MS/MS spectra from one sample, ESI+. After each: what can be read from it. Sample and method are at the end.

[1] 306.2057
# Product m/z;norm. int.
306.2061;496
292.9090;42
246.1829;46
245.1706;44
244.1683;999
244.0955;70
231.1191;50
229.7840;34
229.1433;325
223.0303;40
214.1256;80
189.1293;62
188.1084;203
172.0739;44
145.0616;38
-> C18H28NO3+; most likely C18H27NO3 as [M+H]+. No structure assigned. A better scan would help confirm this. Estimated probability 0.83. tR 5.7 min.
Peak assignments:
306.2061 = precursor
244.1683 = C16H22NO+
Chance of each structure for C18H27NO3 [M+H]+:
Droxypropine, CCC(=O)C1(c2ccccc2)CCN(CCOCCO)CC1 38%
something else 62%

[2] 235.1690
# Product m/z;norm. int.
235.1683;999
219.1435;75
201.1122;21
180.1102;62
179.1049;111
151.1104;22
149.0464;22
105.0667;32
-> The ion is C15H23O2+. A better scan would help confirm this. tR 6.0 min.

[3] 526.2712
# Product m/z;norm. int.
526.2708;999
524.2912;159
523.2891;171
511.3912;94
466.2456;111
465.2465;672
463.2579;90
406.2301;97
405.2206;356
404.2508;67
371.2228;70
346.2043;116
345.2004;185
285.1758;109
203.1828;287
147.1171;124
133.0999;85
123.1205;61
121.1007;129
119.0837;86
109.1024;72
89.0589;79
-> Fragments with one fitting formula: 121.1007 C9H13+, 89.0589 C4H9O2+. No formula scored well. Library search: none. tR 6.0 min.

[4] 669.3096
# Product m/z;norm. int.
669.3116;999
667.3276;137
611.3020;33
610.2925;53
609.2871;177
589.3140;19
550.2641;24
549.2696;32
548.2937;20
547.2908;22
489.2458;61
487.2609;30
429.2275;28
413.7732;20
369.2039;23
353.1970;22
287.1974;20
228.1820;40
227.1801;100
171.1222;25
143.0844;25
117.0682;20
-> Precursor loses C2H4O2 to 609.2871, C6H12O6 to 489.2458. Fragments with one fitting formula: 143.0844 C11H11+. No formula scored well. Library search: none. tR 5.9 min.

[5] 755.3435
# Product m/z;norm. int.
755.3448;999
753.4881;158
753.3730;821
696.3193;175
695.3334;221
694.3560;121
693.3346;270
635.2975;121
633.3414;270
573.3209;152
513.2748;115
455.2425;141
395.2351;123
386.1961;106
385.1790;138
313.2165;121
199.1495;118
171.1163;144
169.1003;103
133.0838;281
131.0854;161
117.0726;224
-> Fragments with one fitting formula: 171.1163 C13H15+, 169.1003 C13H13+, 131.0854 C10H11+. No formula scored well. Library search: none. tR 5.9 min.

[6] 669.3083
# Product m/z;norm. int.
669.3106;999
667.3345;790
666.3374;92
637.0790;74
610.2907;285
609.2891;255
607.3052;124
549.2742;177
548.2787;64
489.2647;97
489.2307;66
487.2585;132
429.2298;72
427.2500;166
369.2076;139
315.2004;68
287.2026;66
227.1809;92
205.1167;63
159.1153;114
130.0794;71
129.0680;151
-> Best ion formula, uncertain: C31H50NaO14+. A better scan would help confirm this. tR 5.7 min.

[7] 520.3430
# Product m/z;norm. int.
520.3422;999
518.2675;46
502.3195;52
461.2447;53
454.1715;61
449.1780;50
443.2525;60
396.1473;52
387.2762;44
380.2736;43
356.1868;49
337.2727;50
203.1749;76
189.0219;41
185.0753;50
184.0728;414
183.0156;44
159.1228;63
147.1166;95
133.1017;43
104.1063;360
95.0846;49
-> Fragments with one fitting formula: 159.1228 C6H15N4O+, 147.1166 C11H15+, 104.1063 C5H14NO+, 95.0846 C7H11+. Commonly read as 104.1063 (choline), though other structures fit. No formula scored well. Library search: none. tR 5.8 min.

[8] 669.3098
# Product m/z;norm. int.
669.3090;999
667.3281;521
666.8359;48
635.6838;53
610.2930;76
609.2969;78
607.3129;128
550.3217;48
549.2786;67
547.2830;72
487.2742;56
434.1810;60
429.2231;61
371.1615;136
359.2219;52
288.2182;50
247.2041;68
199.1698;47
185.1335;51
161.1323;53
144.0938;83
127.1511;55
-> Best ion formula, uncertain: C31H50NaO14+. A better scan would help confirm this. tR 5.7 min.

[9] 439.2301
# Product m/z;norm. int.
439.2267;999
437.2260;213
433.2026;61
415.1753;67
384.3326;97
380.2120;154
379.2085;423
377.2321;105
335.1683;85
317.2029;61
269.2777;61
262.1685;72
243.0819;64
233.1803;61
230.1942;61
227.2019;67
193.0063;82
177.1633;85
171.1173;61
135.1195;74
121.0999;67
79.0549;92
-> Best ion formula, uncertain: C21H36NaO8+. tR 5.7 min.

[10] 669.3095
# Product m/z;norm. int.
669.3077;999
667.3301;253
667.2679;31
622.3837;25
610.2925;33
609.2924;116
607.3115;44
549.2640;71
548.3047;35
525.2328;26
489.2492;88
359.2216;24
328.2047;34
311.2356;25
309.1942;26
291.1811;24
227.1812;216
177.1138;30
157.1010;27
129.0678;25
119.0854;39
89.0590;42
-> Best ion formula, uncertain: C31H50NaO14+. A better scan would help confirm this. tR 5.8 min.

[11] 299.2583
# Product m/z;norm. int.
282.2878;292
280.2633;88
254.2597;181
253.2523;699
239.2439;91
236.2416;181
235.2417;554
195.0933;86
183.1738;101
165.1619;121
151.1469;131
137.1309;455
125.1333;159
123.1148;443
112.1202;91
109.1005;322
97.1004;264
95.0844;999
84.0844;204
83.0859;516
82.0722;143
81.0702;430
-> C18H35O3+; most likely C18H34O3 as [M+H]+. No structure assigned. Estimated probability 0.77. tR 5.9 min.
Peak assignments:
253.2523 = C17H33O+
235.2417 = C17H31+
183.1738 = C12H23O+
151.1469 = C11H19+
109.1005 = C8H13+
97.1004 = C7H13+
95.0844 = C7H11+
83.0859 = C6H11+
81.0702 = C6H9+

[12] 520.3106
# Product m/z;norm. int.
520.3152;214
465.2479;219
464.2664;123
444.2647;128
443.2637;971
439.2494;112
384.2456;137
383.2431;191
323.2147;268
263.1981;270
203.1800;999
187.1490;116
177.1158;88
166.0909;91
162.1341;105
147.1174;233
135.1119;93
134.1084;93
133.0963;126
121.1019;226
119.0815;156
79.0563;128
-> Best ion formula, uncertain: C25H46NO10+. A better scan would help confirm this. tR 6.0 min.

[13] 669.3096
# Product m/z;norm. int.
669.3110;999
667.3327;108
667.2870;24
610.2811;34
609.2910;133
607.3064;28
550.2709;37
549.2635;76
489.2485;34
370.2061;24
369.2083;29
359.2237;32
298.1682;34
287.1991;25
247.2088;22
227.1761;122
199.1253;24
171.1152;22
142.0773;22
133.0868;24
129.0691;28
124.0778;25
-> Fragments with one fitting formula: 129.0691 C10H9+. No formula scored well. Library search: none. tR 5.9 min.

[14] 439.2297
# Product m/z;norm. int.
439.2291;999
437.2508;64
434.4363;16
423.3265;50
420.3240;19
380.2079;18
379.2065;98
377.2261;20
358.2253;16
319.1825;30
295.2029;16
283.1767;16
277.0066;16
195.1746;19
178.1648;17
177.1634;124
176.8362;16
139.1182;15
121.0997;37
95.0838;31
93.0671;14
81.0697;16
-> Best ion formula, uncertain: C21H36NaO8+. tR 6.0 min.

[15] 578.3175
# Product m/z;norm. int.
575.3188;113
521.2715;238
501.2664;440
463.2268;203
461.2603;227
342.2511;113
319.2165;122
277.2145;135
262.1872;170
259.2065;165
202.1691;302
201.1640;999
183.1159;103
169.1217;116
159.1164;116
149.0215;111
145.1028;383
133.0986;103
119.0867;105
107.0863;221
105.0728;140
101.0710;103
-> Best ion formula, uncertain: C27H48NO12+. A better scan would help confirm this. tR 5.7 min.

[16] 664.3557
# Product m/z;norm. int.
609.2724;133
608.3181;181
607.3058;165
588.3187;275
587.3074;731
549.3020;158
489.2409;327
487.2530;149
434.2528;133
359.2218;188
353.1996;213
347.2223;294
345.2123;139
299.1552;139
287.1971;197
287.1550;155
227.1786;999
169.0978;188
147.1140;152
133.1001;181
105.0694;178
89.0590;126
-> Best ion formula, uncertain: C31H54NO14+. A better scan would help confirm this. Estimated probability 0.68. tR 5.8 min.
Peak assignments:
588.3187 = C25H50NO14+
549.3020 = C30H45O9+
487.2530 = C24H39O10+
359.2218 = C22H31O4+
347.2223 = C24H29NO+•
227.1786 = C17H23+
133.1001 = C10H13+
105.0694 = C8H9+
89.0590 = C4H9O2+

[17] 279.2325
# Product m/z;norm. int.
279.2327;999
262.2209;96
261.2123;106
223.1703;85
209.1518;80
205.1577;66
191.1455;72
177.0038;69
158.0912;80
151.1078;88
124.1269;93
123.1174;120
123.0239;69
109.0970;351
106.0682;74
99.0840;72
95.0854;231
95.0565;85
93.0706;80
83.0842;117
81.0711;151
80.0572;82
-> Precursor loses C4H8 to 223.1703. Fragments with one fitting formula: 95.0854 C7H11+. No formula scored well. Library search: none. tR 5.9 min.

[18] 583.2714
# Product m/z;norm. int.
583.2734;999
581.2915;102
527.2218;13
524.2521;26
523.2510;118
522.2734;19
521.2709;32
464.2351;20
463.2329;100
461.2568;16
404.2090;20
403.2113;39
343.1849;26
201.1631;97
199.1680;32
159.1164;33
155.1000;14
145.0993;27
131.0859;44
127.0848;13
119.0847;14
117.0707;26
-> C27H44NaO12+; most likely C27H44O12 as [M+Na]+. No structure assigned. tR 5.7 min.

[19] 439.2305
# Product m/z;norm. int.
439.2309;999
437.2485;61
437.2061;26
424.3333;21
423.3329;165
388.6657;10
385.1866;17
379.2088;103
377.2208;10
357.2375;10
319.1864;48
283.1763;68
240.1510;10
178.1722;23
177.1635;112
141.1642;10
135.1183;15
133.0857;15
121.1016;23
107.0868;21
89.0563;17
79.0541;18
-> Best ion formula, uncertain: C21H36NaO8+. A better scan would help confirm this. tR 6.0 min.

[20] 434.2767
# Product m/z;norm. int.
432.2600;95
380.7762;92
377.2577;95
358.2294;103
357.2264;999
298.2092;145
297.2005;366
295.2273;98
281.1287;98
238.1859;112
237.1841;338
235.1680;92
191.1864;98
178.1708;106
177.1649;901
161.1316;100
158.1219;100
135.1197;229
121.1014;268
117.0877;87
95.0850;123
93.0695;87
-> Fragments with one fitting formula: 161.1316 C12H17+, 121.1014 C9H13+, 95.0850 C7H11+, 93.0695 C7H9+. No formula scored well. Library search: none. tR 5.8 min.

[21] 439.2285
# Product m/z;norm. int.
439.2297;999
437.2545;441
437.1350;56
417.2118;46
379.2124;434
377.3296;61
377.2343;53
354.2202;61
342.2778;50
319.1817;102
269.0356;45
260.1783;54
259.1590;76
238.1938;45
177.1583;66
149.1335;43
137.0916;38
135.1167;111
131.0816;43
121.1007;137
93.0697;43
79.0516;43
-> Best ion formula, uncertain: C21H36NaO8+. A better scan would help confirm this. tR 5.8 min.

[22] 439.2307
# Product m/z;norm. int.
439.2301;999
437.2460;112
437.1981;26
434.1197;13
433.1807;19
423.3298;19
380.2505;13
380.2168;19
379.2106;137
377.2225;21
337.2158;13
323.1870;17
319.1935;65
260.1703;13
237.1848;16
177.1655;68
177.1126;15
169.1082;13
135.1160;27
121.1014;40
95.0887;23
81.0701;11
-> Best ion formula, uncertain: C21H36NaO8+. A better scan would help confirm this. tR 5.8 min.

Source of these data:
Sample origin: Homo sapiens
MS platform: maXis impact HD
Study design: Untargeted stool metabolomics of citizen-scientist fecal swabs from the American Gut Project. Samples were chosen to compare people who reported recent antibiotic use with those who reported none, and people who eat many versus few plant types per week.
Method: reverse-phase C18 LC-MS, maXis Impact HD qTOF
Material: stool (fecal swab)
Extract: 90% ethanol-water
Title: American Gut Phase 1 - Metabolomics
